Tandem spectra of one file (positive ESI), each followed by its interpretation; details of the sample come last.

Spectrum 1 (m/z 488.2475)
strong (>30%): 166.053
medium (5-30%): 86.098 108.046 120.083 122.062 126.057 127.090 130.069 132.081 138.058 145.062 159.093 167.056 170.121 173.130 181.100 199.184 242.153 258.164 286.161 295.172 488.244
By mass alone: 170.121 C9H16NO2+, 86.098 C5H12N+. No formula scored well. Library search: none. Observed at 3.7 min.

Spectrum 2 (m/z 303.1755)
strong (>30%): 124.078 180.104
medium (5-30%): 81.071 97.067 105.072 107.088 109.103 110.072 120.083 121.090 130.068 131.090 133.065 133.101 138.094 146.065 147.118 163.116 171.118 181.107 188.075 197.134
By mass alone: 124.078 C7H10NO+, 109.103 C8H13+, 107.088 C8H11+, 81.071 C6H9+. Formula candidates: C14H27N2O3S+ (score 0.42, explains 96%). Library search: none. Observed at 3.7 min.

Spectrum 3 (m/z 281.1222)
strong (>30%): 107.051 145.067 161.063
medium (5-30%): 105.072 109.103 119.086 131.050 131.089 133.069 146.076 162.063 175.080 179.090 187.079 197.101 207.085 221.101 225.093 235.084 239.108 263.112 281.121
Losses from the precursor: H2O to 263.112. Formula candidates: C15H21O3S+ (score 0.82, explains 88%). Under C15H21O3S+: peaks explained: 263.112 C15H19O2S+, 225.093 C12H17O2S+, 221.101 C13H17OS+, 207.085 C12H15OS+, 197.101 C11H17OS+, 187.079 C9H15O2S+, 179.090 C11H15S+, 175.080 C8H15O2S+, 161.063 C7H13O2S+, 145.067 C10H9O+, 133.069 C6H13OS+, 131.089 C7H15S+, 131.050 C9H7O+, 119.086 C9H11+, 109.103 C8H13+, 107.051 C7H7O+, 105.072 C8H9+. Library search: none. Observed at 3.7 min.

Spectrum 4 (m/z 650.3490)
strong (>30%): 247.133 250.133 360.219
medium (5-30%): 100.077 [C5H10NO+] 116.073 [C5H10NO2+] 120.084 213.165 [C16H21+] 229.122 239.106 241.160 [C17H21O+] 248.138 257.118 263.143 274.144 342.209 [C21H28NO3+] 361.225 363.219 370.207 388.214 389.218 391.210 535.285 [C26H39N4O8+]
Ion formula probably C31H48N5O10+. A better scan would help confirm this. Observed at 3.8 min.

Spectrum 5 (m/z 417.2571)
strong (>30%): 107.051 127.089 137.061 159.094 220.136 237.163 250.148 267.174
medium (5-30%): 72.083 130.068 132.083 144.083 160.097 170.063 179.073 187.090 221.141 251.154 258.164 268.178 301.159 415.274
By mass alone: 127.089 C6H11N2O+, 72.083 C4H10N+. No formula scored well. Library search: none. Observed at 3.8 min.

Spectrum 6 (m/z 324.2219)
strong (>30%): 86.099 91.057 105.072 [C8H9+] 131.087 [C10H11+] 133.104 [C10H13+]
medium (5-30%): 81.072 [C6H9+] 95.087 [C7H11+] 107.051 [C7H7O+] 113.063 119.088 120.083 [C8H10N+] 121.102 [C9H13+] 132.104 [C6H14NO2+] 147.083 [C10H11O+] 147.120 149.100 150.062 151.114 [C10H15O+] 157.103 [C12H13+] 175.113 [C12H15O+] 180.105 193.126 [C12H17O2+]
[M+H]+ of C18H29NO4; a weak lead is JA-L-Ile, CCC=CCC1C(=O)CCC1CC(=O)NC(C(=O)O)C(C)CC or something close to it. Observed at 3.8 min.
Chance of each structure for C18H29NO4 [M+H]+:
- JA-L-Ile, CCC=CCC1C(=O)CCC1CC(=O)NC(C(=O)O)C(C)CC, p=51%
- CCC=CCC1C(=O)CCC1CC(=O)NC(CC(C)C)C(=O)O, p=18%
- none of these, p=31%

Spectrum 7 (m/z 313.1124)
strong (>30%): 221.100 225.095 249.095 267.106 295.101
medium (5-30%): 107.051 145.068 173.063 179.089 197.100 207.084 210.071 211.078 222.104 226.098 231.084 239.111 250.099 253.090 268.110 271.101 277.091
Losses from the precursor: H2O to 295.101, 2 H2O to 277.091, CH2O2 to 267.106, CH2O2 + H2O to 249.095. No formula scored well. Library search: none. Observed at 3.8 min.

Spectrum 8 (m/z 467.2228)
strong (>30%): 156.079 [C9H11NNa+] 467.223 [C24H32N2NaO6+ precursor]
medium (5-30%): 110.074 120.082 [C8H10N+]
weak (<5%): 86.098 [C5H12N+] 95.086 [C7H11+] 116.072 [C5H10NO2+] 121.068 123.046 [C7H7O2+] 130.069 147.118 [C11H15+] 150.057 [C8H8NO2+] 157.085 187.147 237.147 258.114 387.274 404.299 450.303 452.192 465.223 465.280
[M+Na]+ of C24H32N2O6; best candidate, uncertain: JBIR-94, COc1cc(CCC(=O)NCCCCNC(=O)CCc2ccc(O)c(OC)c2)ccc1O. Another ion of the same compound would help confirm this. Observed at 3.9 min.

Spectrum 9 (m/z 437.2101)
strong (>30%): 437.211 [C23H30N2NaO5+ precursor]
medium (5-30%): 79.055 [C6H7+] 84.082 [C5H10N+] 110.073 116.071 [C5H10NO2+] 120.084 121.067 [C8H9O+] 129.071 [C10H9+] 144.081 147.119 [C11H15+] 157.104 169.135 [C9H17N2O+] 175.120 [C9H16N2Na+] 177.057 [C10H9O3+] 181.050 206.119 [C12H16NO2+] 211.111 263.085 275.179 309.079 378.110 435.236
Ion formula probably C23H30N2NaO5+. Another ion of the same compound would help confirm this. Observed at 3.9 min.

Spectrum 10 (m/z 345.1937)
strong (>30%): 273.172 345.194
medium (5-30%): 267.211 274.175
C15H30NaO7+; most likely C15H30O7 as [M+Na]+. No structure assigned. A better scan would help confirm this. Observed at 4.0 min.
Chance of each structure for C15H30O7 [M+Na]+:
- CCCCOCCOCCOCCOCCOCCC(=O)O, p=33%
- none of these, p=67%

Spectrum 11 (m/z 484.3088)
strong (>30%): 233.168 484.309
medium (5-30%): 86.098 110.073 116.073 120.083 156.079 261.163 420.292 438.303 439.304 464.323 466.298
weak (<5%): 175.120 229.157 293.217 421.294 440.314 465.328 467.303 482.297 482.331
Losses from the precursor: H2O to 466.298, CH2O2 to 438.303, CH2O2 + H2O to 420.292. By mass alone: 116.073 C5H10NO2+, 86.098 C5H12N+. No formula scored well. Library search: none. Observed at 4.0 min.

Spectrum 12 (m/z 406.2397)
strong (>30%): 112.114 [C7H14N+] 169.136 [C9H17N2O+] 213.163
medium (5-30%): 86.098 [C5H12N+] 100.077 [C5H10NO+] 124.114 [C8H14N+] 126.130 [C8H16N+] 127.088 [C6H11N2O+] 170.139 214.166 279.175
weak (<5%): 101.074 113.117 120.083 141.141 [C8H17N2+] 152.110 [C9H14NO+] 166.089 [C9H12NO2+] 197.131 [C10H17N2O2+] 241.158 305.192
C21H32N3O5+; most likely C21H31N3O5 as [M+H]+. No structure assigned. A better scan would help confirm this. Observed at 4.0 min.

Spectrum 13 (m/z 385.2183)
strong (>30%): 121.067 [C8H9O+] 149.062 [C9H9O2+] 220.137 [C13H18NO2+] 237.163
medium (5-30%): 72.083 [C4H10N+] 95.087 [C7H11+] 107.051 [C7H7O+] 107.088 [C8H11+] 119.088 [C9H11+] 123.047 [C7H7O2+] 123.084 137.097 [C9H13O+] 145.055 145.106 150.068 159.119 [C12H15+] 177.056 [C10H9O3+] 221.133 [C17H17+] 293.097 309.090 383.205 383.242
Ion formula probably C22H29N2O4+. A better scan would help confirm this. Observed at 4.0 min.

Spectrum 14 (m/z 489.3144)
strong (>30%): 86.098 [C5H12N+] 120.083 [C8H10N+] 233.168 [C14H21N2O+] 261.164
medium (5-30%): 116.073 [C5H10NO2+] 121.086 229.158 234.172 262.167
Ion formula C26H41N4O5+; adduct and structure open. Likely class: Polypeptides. A better scan would help confirm this. Observed at 4.0 min.

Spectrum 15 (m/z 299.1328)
strong (>30%): 107.051 [C7H7O+] 133.068 [C9H9O+] 145.067 [C10H9O+]
medium (5-30%): 105.072 [C8H9+] 108.056 121.067 [C8H9O+] 123.046 [C7H7O2+] 123.083 [C8H11O+] 131.051 [C9H7O+] 131.087 [C10H11+] 133.104 134.070 140.109 147.083 [C10H11O+] 149.062 [C9H9O2+] 159.082 [C11H11O+] 173.100 245.101
weak (<5%): 79.055 [C6H7+] 95.052 132.060 235.117
[M+H]+ of C18H18O4; best candidate, uncertain: Enterolactone, O=C1OCC(Cc2cccc(O)c2)C1Cc1cccc(O)c1. A better scan would help confirm this. Observed at 4.0 min.
Chance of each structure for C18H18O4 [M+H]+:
- Enterolactone, O=C1OCC(Cc2cccc(O)c2)C1Cc1cccc(O)c1, p=53%
- 4,5-bis[(3-hydroxyphenyl)methyl]oxolan-3-one, O=C1COC(Cc2cccc(O)c2)C1Cc1cccc(O)c1, p=10%
- none of these, p=37%

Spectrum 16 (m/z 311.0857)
strong (>30%): 108.046 [C6H6NO+] 156.014 [C6H6NO2S+] 156.079
medium (5-30%): 92.051 [C6H6N+] 154.064 155.071 [C8H11O3+] 157.082 173.061 218.026 245.107 [C12H13N4O2+] 311.086 [C12H15N4O4S+ precursor]
weak (<5%): 127.052 141.056 230.084
[M+H]+ of C12H14N4O4S; best candidate, uncertain: Sulfadimethoxine, COc1cc(NS(=O)(=O)c2ccc(N)cc2)nc(OC)n1. A better scan would help confirm this. Observed at 4.0 min.
Chance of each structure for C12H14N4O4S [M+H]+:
- Sulfadimethoxine, COc1cc(NS(=O)(=O)c2ccc(N)cc2)nc(OC)n1, p=62%
- sulphamoprine, COc1cc(OC)nc(NS(=O)(=O)c2ccc(N)cc2)n1, p=7%
- Sulfadoxine, COc1ncnc(NS(=O)(=O)c2ccc(N)cc2)c1OC, p=4%
- none of these, p=27%

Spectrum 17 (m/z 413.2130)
strong (>30%): 145.031 [C9H5O2+] 177.058 411.241
medium (5-30%): 86.099 [C5H12N+] 110.073 117.035 [C8H5O+] 120.082 [C8H10N+] 145.103 [C11H13+] 147.046 [C9H7O2+] 149.063 [C9H9O2+] 163.079 185.108 [C12H13N2+] 187.149 [C14H19+] 209.084 [C11H13O4+] 235.062 [C12H11O5+] 235.147 291.128 293.100 317.207 393.235 393.280 395.246
Ion formula probably C23H29N2O5+. A better scan would help confirm this. Observed at 4.1 min.

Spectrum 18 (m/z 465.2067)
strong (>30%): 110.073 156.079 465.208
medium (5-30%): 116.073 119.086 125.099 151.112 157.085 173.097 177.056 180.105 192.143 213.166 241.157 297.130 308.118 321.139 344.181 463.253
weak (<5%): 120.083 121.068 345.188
By mass alone: 125.099 C8H13O+, 116.073 C5H10NO2+. No formula scored well. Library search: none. Observed at 4.1 min.

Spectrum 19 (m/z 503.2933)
strong (>30%): 213.163 241.158
medium (5-30%): 112.114 [C7H14N+] 116.072 [C5H10NO2+] 120.083 [C8H10N+] 169.136 [C9H17N2O+] 197.132 214.165 242.161 263.143
weak (<5%): 86.098 100.077 126.130 [C8H16N+] 127.089 264.144
Ion formula probably C26H39N4O6+. A better scan would help confirm this. Observed at 4.2 min.

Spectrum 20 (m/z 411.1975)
strong (>30%): 145.030 [C9H5O2+] 147.046 [C9H7O2+ coumaroyl acylium] 177.057 [C10H9O3+ feruloyl acylium]
medium (5-30%): 117.035 [C8H5O+] 119.051 [C8H7O+] 148.050 149.062 [C9H9O2+] 178.061 235.148 265.158
weak (<5%): 146.034 218.121 [C13H16NO2+]
Likely COc1cc(C=CC(=O)NCCCCNC(=O)C=Cc2ccc(O)cc2)ccc1O (C23H26N2O5, [M+H]+). Likely class: Cinnamic acids and derivatives. Observed at 4.2 min.
Chance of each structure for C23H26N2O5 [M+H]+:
- COc1cc(C=CC(=O)NCCCCNC(=O)C=Cc2ccc(O)cc2)ccc1O, p=73%
- Coumaroyl feruloylputrescine, COc1cc(C=CC(=O)N(CCCCN)C(=O)C=Cc2ccc(O)cc2)ccc1O, p=4%
- none of these, p=23%

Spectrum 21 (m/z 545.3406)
strong (>30%): 176.110 [C11H14NO+] 289.195
medium (5-30%): 116.072 [C5H10NO2+] 120.083 [C8H10N+] 177.113 229.158 290.198 317.192 464.325
weak (<5%): 86.099 150.061 177.058 263.140 318.195 543.307
C29H45N4O6+; most likely C29H44N4O6 as [M+H]+. No structure assigned. Observed at 4.2 min.

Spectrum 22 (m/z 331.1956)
strong (>30%): 211.115 [C15H15O+] 267.178 [C19H23O+] 285.190 [C19H25O2+]
medium (5-30%): 155.087 [C12H11+] 168.094 169.104 [C13H13+] 173.098 [C12H13O+] 181.105 183.119 [C14H15+] 187.114 [C13H15O+] 197.099 [C14H13O+] 199.114 [C14H15O+] 209.135 [C16H17+] 211.078 211.150 [C16H19+] 212.119 225.132 249.167 [C19H21+] 253.090 254.171 268.182 271.100
[M+H]+ of C20H26O4; a weak lead is 15-Hydroxy-7-oxodehydroabietic acid, CC(C)(O)c1ccc2c(c1)C(=O)CC1C(C)(C(=O)O)CCCC21C or something close to it. Likely class: Prenol lipids. Observed at 4.3 min.
Chance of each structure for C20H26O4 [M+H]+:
- 15-Hydroxy-7-oxodehydroabietic acid, CC(C)(O)c1ccc2c(c1)C(=O)CC1C(C)(C(=O)O)CCCC21C, p=24%
- C=C(CO)c1ccc2c(c1)C(O)CC1C(C)(C(=O)O)CCCC21C, p=12%
- none of these, p=64%

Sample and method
Species: Mus musculus
MS platform: maXis
Preparation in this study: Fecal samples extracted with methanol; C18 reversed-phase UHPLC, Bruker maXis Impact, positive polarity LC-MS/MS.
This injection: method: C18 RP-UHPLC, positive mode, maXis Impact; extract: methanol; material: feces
Study: SEED Mouse Fecal
Repository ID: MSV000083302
